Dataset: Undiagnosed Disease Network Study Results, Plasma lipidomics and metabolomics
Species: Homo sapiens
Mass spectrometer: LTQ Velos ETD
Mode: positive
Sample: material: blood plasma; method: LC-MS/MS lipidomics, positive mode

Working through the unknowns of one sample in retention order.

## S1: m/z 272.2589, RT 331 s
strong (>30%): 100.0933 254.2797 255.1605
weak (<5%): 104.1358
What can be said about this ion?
The ion is C16H34NO2+.

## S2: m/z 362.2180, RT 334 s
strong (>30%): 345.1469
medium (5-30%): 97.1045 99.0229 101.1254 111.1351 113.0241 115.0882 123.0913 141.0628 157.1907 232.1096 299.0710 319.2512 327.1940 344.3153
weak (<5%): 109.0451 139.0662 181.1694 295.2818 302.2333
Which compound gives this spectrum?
The ion is C17H32NO7+. This scan alone may not settle the call. Much of the strong signal is not assigned to this ion.

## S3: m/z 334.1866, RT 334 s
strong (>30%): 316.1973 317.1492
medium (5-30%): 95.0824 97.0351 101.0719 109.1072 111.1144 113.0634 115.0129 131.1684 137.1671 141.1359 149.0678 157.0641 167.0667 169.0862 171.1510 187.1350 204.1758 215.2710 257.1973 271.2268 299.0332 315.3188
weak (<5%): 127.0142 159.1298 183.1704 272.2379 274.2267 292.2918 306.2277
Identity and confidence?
The ion is C15H28NO7+. This scan alone may not settle the call. Much of the strong signal is not assigned to this ion.

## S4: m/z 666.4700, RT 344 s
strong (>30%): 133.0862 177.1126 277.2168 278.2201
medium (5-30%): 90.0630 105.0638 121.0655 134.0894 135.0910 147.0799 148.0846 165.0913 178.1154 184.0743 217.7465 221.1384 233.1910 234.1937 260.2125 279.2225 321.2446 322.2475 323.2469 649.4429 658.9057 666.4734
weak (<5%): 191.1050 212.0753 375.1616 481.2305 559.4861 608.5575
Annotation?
Ion formula probably C34H66NO11+. The selected precursor is its M+2 isotope peak.

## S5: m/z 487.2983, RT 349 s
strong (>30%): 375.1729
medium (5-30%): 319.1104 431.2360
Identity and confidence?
Tentatively CC(C)(C)c1cc2c(c(C(C)(C)C)c1)OP(=O)(O)Oc1c(cc(C(C)(C)C)cc1C(C)(C)C)C2 (C29H43O4P, [M+H]+). Class: Organic phosphoric acids and derivatives.
Possible structures for C29H43O4P [M+H]+ (probability): CC(C)(C)c1cc2c(c(C(C)(C)C)c1)OP(=O)(O)Oc1c(cc(C(C)(C)C)cc1C(C)(C)C)C2 (0.54); CC(C)(C)c1ccc2c(C(C)(C)C)c1Cc1c(C(C)(C)C)ccc(c1C(C)(C)C)OP(=O)(O)O2 (0.04); COP1(=O)Oc2c(cc(C(C)(C)C)cc2C(C)(C)C)-c2cc(C(C)(C)C)cc(C(C)(C)C)c2O1 (0.04); CC(C)(C)c1cc2c(c(C(C)(C)C)c1)Cc1c(cc(C(C)(C)C)cc1C(C)(C)C)OP(=O)(O)O2 (0.04); other (0.34)
Peak assignments: 319.1104 = C17H20O4P+; 375.1729 = C21H28O4P+; 431.2360 = C25H36O4P+

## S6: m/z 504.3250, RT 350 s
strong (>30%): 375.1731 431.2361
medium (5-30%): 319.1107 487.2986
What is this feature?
Ion formula probably C29H47NO4P+.
Possible structures for C29H43O4P [M+NH4]+ (probability): CC(C)(C)c1cc2c(c(C(C)(C)C)c1)OP(=O)(O)Oc1c(cc(C(C)(C)C)cc1C(C)(C)C)C2 (0.47); other (0.53)
Peak assignments: 319.1107 = C17H20O4P+; 375.1731 = C21H28O4P+; 431.2361 = C25H36O4P+; 487.2986 = C29H44O4P+

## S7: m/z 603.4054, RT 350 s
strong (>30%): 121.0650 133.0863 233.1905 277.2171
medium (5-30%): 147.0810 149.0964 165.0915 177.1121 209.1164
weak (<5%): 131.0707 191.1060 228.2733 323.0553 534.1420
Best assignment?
By mass alone: 149.0964 C10H13O+, 133.0863 C6H13O3+. Possible markers: 133.0863 (polyethylene glycol unit). No formula scored well. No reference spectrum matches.

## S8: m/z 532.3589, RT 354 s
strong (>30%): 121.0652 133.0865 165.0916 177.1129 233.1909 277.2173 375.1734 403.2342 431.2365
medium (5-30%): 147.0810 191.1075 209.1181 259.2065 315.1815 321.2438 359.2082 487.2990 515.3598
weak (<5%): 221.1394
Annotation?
By mass alone: 133.0865 C6H13O3+, 121.0652 C8H9O+. Possible markers: 133.0865 (polyethylene glycol unit). No formula scored well. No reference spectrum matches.

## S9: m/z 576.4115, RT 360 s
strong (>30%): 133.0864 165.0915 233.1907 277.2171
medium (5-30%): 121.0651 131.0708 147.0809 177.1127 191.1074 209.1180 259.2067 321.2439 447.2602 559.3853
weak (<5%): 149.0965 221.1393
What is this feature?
Tentatively Anapoe-X-114, CC(C)(C)CC(C)(C)c1ccc(OCCOCCOCCOCCOCCOCCOCCOCCO)cc1 (C30H54O9, [M+NH4]+). Class: Benzene and substituted derivatives.
Possible structures for C30H54O9 [M+NH4]+ (probability): Anapoe-X-114, CC(C)(C)CC(C)(C)c1ccc(OCCOCCOCCOCCOCCOCCOCCOCCO)cc1 (0.61); other (0.39)
Peak assignments: 121.0651 = C8H9O+; 131.0708 = C6H11O3+; 133.0864 = C6H13O3+; 147.0809 = C10H11O+; 149.0965 = C10H13O+; 165.0915 = C10H13O2+; 177.1127 = C8H17O4+; 191.1074 = C12H15O2+; 209.1180 = C12H17O3+; 221.1393 = C10H21O5+; 233.1907 = C16H25O+; 259.2067 = C18H27O+; 277.2171 = C18H29O2+; 447.2602 = C22H39O9+; 559.3853 = C30H55O9+

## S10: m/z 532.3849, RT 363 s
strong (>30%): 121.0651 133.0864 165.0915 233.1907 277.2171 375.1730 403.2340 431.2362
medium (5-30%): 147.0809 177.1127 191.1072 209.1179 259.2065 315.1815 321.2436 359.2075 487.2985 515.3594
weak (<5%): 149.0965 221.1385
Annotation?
Likely CC(C)(C)CC(C)(C)c1ccc(OCCOCCOCCOCCOCCOCCOCCO)cc1 (C28H50O8, [M+NH4]+). Class: Benzene and substituted derivatives.
Possible structures for C28H50O8 [M+NH4]+ (probability): CC(C)(C)CC(C)(C)c1ccc(OCCOCCOCCOCCOCCOCCOCCO)cc1 (0.73); other (0.27)
Peak assignments: 121.0651 = C8H9O+; 147.0809 = C10H11O+; 149.0965 = C10H13O+; 165.0915 = C10H13O2+; 191.1072 = C12H15O2+; 209.1179 = C12H17O3+; 233.1907 = C16H25O+ (*CCOc1ccc(C(C)(C)CC(C)(C)C)cc1); 259.2065 = C18H27O+; 277.2171 = C18H29O2+ (*CCOCCOc1ccc(C(C)(C)CC(C)(C)C)cc1); 315.1815 = C16H27O6+; 359.2075 = C18H31O7+; 403.2340 = C20H35O8+ (*c1ccc(OCCOCCOCCOCCOCCOCCOCCO)cc1); 515.3594 = C28H51O8+

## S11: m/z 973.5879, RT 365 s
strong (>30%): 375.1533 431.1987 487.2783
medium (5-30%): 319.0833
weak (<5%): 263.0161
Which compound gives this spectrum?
Ion formula probably C58H87O8P2+. This scan alone may not settle the call.
Possible structures for C29H43O4P [2M+H]+ (probability): CC(C)(C)c1cc2c(c(C(C)(C)C)c1)OP(=O)(O)Oc1c(cc(C(C)(C)C)cc1C(C)(C)C)C2 (0.30); other (0.70)

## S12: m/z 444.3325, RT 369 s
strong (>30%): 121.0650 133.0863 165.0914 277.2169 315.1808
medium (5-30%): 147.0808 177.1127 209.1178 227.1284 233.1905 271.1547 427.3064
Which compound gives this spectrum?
Likely CC(C)(C)CC(C)(C)c1ccc(OCCOCCOCCOCCOCCO)cc1 (C24H42O6, [M+NH4]+).
Possible structures for C24H42O6 [M+NH4]+ (probability): CC(C)(C)CC(C)(C)c1ccc(OCCOCCOCCOCCOCCO)cc1 (0.71); CCCCCC(C)(C)c1ccc(OCCOCCOCCOCCOCCO)cc1 (0.04); other (0.25)
Peak assignments: 121.0650 = C8H9O+; 147.0808 = C10H11O+; 165.0914 = C10H13O2+; 209.1178 = C12H17O3+; 227.1284 = C12H19O4+; 233.1905 = C16H25O+ (*CCOc1ccc(C(C)(C)CC(C)(C)C)cc1); 271.1547 = C14H23O5+; 315.1808 = C16H27O6+ (*c1ccc(OCCOCCOCCOCCOCCO)cc1); 427.3064 = C24H43O6+

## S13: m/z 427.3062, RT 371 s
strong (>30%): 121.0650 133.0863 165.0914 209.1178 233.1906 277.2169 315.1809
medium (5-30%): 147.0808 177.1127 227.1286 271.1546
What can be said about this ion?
Tentatively CC(C)(C)CC(C)(C)c1ccc(OCCOCCOCCOCCOCCO)cc1 (C24H42O6, [M+H]+).
Possible structures for C24H42O6 [M+H]+ (probability): CC(C)(C)CC(C)(C)c1ccc(OCCOCCOCCOCCOCCO)cc1 (0.69); CCCCCC(C)(C)c1ccc(OCCOCCOCCOCCOCCO)cc1 (0.04); other (0.27)
Peak assignments: 121.0650 = C8H9O+; 147.0808 = C10H11O+; 165.0914 = C10H13O2+; 209.1178 = C12H17O3+; 227.1286 = C12H19O4+; 233.1906 = C16H25O+; 271.1546 = C14H23O5+; 277.2169 = C18H29O2+; 315.1809 = C16H27O6+

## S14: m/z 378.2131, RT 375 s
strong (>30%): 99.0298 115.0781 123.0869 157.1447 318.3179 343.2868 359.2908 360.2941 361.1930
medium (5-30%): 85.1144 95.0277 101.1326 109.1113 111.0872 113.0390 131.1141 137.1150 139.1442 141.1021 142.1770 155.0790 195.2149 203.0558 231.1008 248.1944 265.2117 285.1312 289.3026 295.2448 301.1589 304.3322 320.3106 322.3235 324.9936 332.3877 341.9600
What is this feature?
By mass alone: 157.1447 C7H17N4+, 113.0390 C9H5+, 101.1326 C7H17+. No formula scored well. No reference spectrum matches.

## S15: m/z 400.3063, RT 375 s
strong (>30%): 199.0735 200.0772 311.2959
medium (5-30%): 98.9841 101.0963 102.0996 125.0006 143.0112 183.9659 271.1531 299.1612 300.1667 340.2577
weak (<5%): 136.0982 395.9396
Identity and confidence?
Ion formula probably C22H42NO5+. This scan alone may not settle the call.

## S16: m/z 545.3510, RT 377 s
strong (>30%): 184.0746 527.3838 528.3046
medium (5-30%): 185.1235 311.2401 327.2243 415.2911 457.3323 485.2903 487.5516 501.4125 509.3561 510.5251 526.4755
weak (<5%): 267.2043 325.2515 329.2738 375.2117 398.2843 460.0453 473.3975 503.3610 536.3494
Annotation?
Ion formula probably C31H50N2O4P+. Another ion of the same compound would help confirm this. Much of the strong signal is not assigned to this ion.
